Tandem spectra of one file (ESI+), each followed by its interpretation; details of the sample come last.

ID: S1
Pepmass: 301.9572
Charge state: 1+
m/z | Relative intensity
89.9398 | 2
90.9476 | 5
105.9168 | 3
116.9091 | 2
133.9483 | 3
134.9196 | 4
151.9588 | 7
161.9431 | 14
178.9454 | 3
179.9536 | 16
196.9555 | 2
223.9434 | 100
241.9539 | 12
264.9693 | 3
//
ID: Likely inorganic or metal-containing ion. Confidence 0.80. RT = 0.3 min

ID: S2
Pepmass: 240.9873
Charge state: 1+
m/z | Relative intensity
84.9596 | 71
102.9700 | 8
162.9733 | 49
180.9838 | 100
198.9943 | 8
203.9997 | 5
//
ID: Likely inorganic or metal-containing ion. Confidence 0.80. RT = 0.3 min

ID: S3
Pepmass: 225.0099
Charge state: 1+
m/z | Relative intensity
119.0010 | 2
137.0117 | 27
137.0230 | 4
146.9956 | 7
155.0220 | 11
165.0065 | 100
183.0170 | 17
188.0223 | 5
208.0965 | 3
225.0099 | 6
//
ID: Ion formula probably C7H10KN2O2S+. Confidence 0.85. RT = 0.3 min.
Annotated peaks: 137.0117 = C4H6KN2O+; 146.9956 = C5H4KN2O+; 155.0220 = C4H8KN2O2+; 165.0065 = C5H6KN2O2+; 225.0099 = C7H10KN2O2S+ (precursor)

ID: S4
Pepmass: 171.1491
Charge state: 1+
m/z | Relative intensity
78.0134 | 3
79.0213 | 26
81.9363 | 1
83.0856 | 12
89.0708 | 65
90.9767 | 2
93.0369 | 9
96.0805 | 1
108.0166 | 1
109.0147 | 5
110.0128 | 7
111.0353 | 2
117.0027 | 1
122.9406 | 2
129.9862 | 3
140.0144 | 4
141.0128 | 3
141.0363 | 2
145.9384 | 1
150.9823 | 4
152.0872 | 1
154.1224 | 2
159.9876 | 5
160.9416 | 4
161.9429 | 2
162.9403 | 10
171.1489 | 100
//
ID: C9H19N2O+; most likely C9H18N2O as [M+H]+. No structure assigned. Confidence 0.81. RT = 0.3 min.
Annotated peaks: 83.0856 = C6H11+; 89.0708 = C3H9N2O+; 171.1489 = C9H19N2O+ (precursor)

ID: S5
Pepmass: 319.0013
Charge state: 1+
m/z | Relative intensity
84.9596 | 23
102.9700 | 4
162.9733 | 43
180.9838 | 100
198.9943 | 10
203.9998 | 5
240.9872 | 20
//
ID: Likely inorganic or metal-containing ion. Confidence 0.80. RT = 0.3 min

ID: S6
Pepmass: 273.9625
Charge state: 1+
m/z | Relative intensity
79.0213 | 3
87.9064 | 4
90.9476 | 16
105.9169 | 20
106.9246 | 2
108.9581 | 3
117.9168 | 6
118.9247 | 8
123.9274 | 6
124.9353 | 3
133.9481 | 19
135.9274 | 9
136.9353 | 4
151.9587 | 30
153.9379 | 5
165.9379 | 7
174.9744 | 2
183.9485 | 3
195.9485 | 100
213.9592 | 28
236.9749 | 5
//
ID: Likely inorganic or metal-containing ion. Confidence 0.80. RT = 0.3 min

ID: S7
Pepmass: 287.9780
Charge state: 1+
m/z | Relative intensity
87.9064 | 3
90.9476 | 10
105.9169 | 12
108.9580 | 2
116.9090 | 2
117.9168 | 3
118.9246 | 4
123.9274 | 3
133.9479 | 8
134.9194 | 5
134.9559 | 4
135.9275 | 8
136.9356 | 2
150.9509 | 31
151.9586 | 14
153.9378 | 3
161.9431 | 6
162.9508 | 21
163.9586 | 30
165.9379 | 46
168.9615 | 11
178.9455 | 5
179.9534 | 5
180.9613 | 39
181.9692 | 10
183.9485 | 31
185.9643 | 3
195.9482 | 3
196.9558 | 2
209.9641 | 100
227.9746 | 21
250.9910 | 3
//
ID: Likely inorganic or metal-containing ion. Confidence 0.80. RT = 0.3 min

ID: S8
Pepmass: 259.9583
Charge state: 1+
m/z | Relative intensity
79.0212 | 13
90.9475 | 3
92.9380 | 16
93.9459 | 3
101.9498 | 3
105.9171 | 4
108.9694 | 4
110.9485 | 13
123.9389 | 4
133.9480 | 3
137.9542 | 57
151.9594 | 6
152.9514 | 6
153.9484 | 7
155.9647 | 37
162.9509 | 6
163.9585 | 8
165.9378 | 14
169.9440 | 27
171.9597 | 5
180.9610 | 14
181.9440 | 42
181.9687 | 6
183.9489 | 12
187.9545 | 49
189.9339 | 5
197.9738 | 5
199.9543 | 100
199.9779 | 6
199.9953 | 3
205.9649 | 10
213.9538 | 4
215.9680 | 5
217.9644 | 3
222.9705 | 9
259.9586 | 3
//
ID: Likely inorganic or metal-containing ion. Confidence 0.80. RT = 0.3 min

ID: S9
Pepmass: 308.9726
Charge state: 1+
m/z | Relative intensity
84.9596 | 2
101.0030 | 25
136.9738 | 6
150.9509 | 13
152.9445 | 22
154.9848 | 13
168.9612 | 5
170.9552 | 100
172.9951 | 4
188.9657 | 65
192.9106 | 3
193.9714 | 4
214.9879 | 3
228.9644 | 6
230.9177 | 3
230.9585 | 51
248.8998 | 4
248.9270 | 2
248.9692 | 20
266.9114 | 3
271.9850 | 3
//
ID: Likely inorganic or metal-containing ion. Confidence 0.80. RT = 0.3 min

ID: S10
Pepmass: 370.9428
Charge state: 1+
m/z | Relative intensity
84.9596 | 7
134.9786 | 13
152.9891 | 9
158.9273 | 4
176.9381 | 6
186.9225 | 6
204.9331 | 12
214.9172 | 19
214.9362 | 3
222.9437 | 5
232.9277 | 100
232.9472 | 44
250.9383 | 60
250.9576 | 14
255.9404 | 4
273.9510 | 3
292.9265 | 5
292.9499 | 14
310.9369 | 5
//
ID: Likely inorganic or metal-containing ion. Confidence 0.80. RT = 0.4 min

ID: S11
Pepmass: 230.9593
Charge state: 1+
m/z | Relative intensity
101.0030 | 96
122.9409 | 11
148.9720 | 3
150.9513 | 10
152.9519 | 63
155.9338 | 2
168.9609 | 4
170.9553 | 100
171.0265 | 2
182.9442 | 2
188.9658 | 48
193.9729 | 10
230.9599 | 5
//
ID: Likely inorganic or metal-containing ion. Confidence 0.80. RT = 0.4 min

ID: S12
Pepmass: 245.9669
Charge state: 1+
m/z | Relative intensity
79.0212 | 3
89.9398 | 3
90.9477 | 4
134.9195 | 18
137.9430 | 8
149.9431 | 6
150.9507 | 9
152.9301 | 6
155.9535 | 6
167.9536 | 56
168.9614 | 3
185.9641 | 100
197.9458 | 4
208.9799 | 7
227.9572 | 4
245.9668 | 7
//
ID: Likely inorganic or metal-containing ion. Confidence 0.80. RT = 0.4 min

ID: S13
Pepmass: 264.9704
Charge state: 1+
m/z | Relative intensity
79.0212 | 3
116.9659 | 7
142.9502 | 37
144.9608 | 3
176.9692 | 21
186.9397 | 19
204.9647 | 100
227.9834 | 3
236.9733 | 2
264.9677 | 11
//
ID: Likely inorganic or metal-containing ion. Confidence 0.80. RT = 0.4 min

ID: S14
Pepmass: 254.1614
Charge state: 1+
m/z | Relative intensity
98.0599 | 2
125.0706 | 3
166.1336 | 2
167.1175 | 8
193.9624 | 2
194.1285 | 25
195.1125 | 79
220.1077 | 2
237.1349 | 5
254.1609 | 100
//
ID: [M+H]+ of C11H19N5O2; a weak lead is Verpacamide A, NC(N)=NCCCC1NC(=O)C2CCCN2C1=O or something close to it. Confidence 0.60. RT = 0.4 min.
Ranked candidates for C11H19N5O2 [M+H]+: Verpacamide A, NC(N)=NCCCC1NC(=O)C2CCCN2C1=O 0.60; other 0.40
Annotated peaks: 167.1175 = C9H15N2O+; 194.1285 = C10H16N3O+; 195.1125 = C10H15N2O2+; 237.1349 = C11H17N4O2+; 254.1609 = C11H20N5O2+ (precursor)

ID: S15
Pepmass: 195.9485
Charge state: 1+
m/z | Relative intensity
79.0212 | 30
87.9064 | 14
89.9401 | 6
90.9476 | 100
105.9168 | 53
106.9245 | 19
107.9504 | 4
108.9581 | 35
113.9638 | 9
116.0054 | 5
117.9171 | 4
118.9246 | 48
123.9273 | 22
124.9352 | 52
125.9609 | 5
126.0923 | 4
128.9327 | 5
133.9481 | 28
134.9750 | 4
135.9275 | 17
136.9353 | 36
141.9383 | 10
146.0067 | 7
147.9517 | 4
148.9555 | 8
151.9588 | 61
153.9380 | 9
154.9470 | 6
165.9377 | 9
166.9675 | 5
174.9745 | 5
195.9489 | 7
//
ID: Likely inorganic or metal-containing ion. Confidence 0.80. RT = 0.4 min

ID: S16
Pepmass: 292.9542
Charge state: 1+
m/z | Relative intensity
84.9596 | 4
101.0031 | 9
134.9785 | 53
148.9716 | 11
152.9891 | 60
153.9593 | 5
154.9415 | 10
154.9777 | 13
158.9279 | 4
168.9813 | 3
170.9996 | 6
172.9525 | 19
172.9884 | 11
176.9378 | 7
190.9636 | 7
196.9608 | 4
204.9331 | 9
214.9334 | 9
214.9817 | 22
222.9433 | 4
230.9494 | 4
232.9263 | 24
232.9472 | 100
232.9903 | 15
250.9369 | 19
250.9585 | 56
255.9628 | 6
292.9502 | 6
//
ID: Likely inorganic or metal-containing ion. Confidence 0.80. RT = 0.4 min

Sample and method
Acquired on: Q Exactive
Sample: material: NIH natural product standard mixture; treatment: post-column water (control)
Dataset: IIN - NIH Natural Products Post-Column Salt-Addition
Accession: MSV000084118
